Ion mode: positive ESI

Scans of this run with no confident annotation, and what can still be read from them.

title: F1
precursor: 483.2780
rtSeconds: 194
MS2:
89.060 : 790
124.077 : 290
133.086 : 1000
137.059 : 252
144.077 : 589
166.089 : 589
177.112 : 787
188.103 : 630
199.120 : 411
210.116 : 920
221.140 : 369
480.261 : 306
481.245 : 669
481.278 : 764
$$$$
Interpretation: Fragments with one fitting formula: 133.086 C6H13O3+, 89.060 C4H9O2+. Commonly read as 133.086 (polyethylene glycol unit), 89.060 (polyethylene glycol unit), though other structures fit.

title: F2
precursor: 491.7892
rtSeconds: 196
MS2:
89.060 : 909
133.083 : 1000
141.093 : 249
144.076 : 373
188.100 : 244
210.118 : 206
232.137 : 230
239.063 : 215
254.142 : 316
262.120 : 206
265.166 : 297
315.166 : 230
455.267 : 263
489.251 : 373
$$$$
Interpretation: Fragments with one fitting formula: 144.076 C5H10N3O2+, 89.060 C4H9O2+. Commonly read as 89.060 (polyethylene glycol unit), though other structures fit.

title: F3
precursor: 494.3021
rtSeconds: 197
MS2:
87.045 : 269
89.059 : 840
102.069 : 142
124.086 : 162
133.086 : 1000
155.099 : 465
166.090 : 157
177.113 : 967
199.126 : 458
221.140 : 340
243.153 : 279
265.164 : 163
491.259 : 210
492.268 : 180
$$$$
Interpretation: Fragments with one fitting formula: 133.086 C6H13O3+, 89.059 C4H9O2+. Commonly read as 133.086 (polyethylene glycol unit), 89.059 (polyethylene glycol unit), though other structures fit.

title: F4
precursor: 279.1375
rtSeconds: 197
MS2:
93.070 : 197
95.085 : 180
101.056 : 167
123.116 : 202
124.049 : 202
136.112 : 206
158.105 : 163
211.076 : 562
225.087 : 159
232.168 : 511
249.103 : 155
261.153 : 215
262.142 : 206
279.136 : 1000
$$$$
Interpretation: The ion is C19H19O2+. This scan alone may not settle the call. Much of the strong signal is not assigned to this ion.

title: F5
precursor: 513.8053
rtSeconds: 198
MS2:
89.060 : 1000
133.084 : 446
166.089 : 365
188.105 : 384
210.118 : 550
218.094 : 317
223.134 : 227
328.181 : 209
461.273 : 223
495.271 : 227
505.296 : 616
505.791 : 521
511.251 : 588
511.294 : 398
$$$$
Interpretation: Fragments with one fitting formula: 89.060 C4H9O2+. Commonly read as 89.060 (polyethylene glycol unit), though other structures fit.

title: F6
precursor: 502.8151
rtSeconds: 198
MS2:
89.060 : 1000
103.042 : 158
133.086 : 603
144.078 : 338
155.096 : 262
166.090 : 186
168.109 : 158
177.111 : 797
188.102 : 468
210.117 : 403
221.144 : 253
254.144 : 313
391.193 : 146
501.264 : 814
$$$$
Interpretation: Fragments with one fitting formula: 133.086 C6H13O3+, 89.060 C4H9O2+. Commonly read as 133.086 (polyethylene glycol unit), 89.060 (polyethylene glycol unit), though other structures fit.

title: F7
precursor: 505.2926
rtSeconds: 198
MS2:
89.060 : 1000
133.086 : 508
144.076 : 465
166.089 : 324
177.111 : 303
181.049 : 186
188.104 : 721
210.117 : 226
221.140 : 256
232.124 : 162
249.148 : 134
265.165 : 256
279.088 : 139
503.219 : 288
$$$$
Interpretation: Fragments with one fitting formula: 144.076 C5H10N3O2+, 133.086 C6H13O3+. Commonly read as 133.086 (polyethylene glycol unit), though other structures fit.

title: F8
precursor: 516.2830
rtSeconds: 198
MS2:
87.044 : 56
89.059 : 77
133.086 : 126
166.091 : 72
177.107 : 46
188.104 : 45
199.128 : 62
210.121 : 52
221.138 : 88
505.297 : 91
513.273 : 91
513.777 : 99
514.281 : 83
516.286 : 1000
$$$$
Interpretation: Best ion formula, uncertain: C22H46NO10S+. This scan alone may not settle the call.

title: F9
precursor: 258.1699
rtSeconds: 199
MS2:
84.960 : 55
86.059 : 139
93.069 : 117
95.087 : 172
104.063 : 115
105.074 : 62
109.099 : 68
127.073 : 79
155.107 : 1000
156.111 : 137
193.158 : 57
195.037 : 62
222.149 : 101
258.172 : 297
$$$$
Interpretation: Best ion formula, uncertain: C13H24NO4+.
Peaks:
- 258.172: precursor
- 222.149: C13H20NO2+
- 155.107: C9H15O2+
- 104.063: C8H8+•
- 93.069: C7H9+

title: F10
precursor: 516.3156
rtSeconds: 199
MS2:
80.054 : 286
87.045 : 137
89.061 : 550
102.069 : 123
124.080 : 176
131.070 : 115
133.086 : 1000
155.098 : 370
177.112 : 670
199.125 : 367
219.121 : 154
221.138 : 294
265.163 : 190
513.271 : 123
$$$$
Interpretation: Best ion formula, uncertain: C26H46NO9+. This scan alone may not settle the call.
Peaks:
- 265.163: C12H25O6+
- 221.138: C10H21O5+
- 219.121: C10H19O5+
- 177.112: C8H17O4+
- 133.086: C6H13O3+
- 131.070: C6H11O3+

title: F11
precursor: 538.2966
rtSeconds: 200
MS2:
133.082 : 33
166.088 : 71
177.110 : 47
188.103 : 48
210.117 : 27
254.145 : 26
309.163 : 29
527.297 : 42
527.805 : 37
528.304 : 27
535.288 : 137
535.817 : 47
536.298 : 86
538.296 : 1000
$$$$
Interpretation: Best ion formula, uncertain: C26H45NNaO9+. This ion alone may not settle the call.

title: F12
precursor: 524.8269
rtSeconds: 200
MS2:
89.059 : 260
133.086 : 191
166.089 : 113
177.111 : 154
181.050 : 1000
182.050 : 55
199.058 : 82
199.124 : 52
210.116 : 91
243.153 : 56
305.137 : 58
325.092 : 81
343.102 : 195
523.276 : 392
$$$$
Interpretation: Fragments with one fitting formula: 133.086 C6H13O3+, 89.059 C4H9O2+. Commonly read as 133.086 (polyethylene glycol unit), 89.059 (polyethylene glycol unit), though other structures fit.

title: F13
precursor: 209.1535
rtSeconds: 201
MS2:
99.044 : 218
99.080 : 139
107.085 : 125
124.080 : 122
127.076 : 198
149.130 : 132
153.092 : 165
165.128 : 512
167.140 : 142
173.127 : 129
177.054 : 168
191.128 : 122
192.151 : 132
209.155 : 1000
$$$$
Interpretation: Fragments with one fitting formula: 165.128 C11H17O+, 127.076 C7H11O2+, 107.085 C8H11+. Candidate ion formulas, none certain: C13H21O2+ (score 0.27, explains 36%).

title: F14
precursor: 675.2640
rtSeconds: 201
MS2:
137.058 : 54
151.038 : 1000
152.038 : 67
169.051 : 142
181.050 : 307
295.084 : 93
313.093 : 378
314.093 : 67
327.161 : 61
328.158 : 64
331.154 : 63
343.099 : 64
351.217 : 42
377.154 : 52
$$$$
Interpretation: Best ion formula, uncertain: C34H43O14+. This scan alone may not settle the call.
Peaks:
- 351.217: C20H31O5+
- 331.154: C19H23O5+
- 181.050: C9H9O4+
- 151.038: C8H7O3+
Chance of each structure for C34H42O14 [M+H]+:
- COc1cc(CC(CO)C(CO)Cc2ccc(OC3OC(COC(=O)c4ccc(O)c(OC)c4)C(O)C(O)C3O)c(OC)c2)ccc1O: 0.15
- not listed: 0.85

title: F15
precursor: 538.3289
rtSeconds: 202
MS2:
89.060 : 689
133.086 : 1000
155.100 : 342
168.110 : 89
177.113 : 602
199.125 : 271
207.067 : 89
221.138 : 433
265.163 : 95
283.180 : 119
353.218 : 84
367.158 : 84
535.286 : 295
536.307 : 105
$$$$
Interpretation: Fragments with one fitting formula: 133.086 C6H13O3+. Commonly read as 133.086 (polyethylene glycol unit), though other structures fit.

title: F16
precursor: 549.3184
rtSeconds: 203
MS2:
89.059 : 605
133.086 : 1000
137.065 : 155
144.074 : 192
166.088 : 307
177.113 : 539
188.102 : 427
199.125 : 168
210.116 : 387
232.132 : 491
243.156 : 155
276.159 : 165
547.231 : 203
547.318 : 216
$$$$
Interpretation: Fragments with one fitting formula: 133.086 C6H13O3+, 89.059 C4H9O2+. Commonly read as 133.086 (polyethylene glycol unit), 89.059 (polyethylene glycol unit), though other structures fit.

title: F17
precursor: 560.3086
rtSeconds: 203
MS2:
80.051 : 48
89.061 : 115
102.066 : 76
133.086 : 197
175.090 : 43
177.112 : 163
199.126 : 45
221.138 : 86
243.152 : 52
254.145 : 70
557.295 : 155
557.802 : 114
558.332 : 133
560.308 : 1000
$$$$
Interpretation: Fragments with one fitting formula: 133.086 C6H13O3+, 102.066 C3H8N3O+. Commonly read as 133.086 (polyethylene glycol unit), though other structures fit.

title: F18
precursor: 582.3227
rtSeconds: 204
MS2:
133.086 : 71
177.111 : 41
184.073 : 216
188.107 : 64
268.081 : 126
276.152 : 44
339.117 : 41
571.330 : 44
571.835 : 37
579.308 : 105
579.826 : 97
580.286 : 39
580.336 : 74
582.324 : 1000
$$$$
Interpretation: Fragments with one fitting formula: 133.086 C6H13O3+. Commonly read as 133.086 (polyethylene glycol unit), though other structures fit.

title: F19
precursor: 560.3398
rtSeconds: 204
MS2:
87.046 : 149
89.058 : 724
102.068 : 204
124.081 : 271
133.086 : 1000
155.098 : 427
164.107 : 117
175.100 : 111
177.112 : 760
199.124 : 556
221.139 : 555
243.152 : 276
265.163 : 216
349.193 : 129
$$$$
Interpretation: Best ion formula, uncertain: C28H50NO10+. This scan alone may not settle the call.

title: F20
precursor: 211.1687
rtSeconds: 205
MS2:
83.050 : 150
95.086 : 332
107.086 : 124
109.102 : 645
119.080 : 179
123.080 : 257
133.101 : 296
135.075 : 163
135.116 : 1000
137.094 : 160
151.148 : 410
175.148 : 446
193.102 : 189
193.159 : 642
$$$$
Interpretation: Ion C13H23O2+, likely [M+H]+ of C13H22O2; structure open. This scan alone may not settle the call.
Peaks:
- 193.159: C13H21O+
- 175.148: C13H19+
- 151.148: C11H19+
- 135.116: C10H15+
- 133.101: C10H13+
- 123.080: C8H11O+
- 95.086: C7H11+
- 83.050: C5H7O+

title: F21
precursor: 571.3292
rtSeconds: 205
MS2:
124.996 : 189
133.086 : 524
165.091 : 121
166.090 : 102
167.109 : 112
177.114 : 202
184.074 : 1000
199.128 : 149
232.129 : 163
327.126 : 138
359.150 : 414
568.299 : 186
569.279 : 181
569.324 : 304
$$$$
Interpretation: Fragments with one fitting formula: 133.086 C6H13O3+. Commonly read as 133.086 (polyethylene glycol unit), though other structures fit.

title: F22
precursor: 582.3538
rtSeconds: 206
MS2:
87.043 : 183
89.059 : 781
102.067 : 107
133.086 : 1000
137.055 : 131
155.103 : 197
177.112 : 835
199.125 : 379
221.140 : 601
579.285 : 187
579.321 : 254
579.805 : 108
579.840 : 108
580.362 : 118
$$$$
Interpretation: Fragments with one fitting formula: 133.086 C6H13O3+, 87.043 C4H7O2+. Commonly read as 133.086 (polyethylene glycol unit), though other structures fit.

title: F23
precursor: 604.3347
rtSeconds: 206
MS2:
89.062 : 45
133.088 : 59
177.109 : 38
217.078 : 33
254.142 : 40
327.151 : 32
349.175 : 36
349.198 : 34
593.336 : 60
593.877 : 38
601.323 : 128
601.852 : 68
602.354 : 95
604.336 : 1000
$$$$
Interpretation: Unknown.

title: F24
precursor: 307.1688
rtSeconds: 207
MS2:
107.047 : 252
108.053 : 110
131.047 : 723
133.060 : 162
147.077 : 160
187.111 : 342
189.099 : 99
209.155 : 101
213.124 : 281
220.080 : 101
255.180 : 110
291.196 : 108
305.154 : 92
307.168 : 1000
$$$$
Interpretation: The ion is C21H23O2+. Possibly formed in the source. Much of the strong signal is not assigned to this ion.

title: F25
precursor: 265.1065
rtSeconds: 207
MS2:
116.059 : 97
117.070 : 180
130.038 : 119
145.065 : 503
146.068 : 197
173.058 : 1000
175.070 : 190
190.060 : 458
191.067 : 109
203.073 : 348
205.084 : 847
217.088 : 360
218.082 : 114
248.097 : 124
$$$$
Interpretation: The ion is C14H17O5+. This scan alone may not settle the call. Much of the strong signal is not assigned to this ion.

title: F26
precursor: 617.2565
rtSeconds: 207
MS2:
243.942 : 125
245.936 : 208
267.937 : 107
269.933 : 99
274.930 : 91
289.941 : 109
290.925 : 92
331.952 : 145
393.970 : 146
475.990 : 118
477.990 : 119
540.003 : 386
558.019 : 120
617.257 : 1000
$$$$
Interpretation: Best ion formula, uncertain: C30H42NaO12+. This scan alone may not settle the call. Much of the strong signal is not assigned to this ion.

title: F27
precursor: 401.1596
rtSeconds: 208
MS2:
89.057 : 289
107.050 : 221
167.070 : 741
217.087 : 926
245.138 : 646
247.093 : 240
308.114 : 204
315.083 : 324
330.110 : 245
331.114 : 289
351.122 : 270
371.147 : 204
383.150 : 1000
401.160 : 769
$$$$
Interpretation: The ion is C22H25O7+.

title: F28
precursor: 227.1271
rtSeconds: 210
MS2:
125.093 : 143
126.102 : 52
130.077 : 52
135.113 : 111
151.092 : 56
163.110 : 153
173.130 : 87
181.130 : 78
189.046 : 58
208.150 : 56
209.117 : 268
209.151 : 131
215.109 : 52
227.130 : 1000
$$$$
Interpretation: Losses from the precursor: H2O to 209.117, CH2O2 + H2O to 163.110. Fragments with one fitting formula: 135.113 C5H15N2O2+, 126.102 C6H12N3+.

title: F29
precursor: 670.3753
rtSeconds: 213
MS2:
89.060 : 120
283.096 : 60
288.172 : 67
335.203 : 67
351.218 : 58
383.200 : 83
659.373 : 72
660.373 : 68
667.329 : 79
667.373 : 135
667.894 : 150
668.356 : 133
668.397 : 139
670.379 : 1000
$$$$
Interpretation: Best ion formula, uncertain: C32H57NNaO12+. This ion alone may not settle the call.
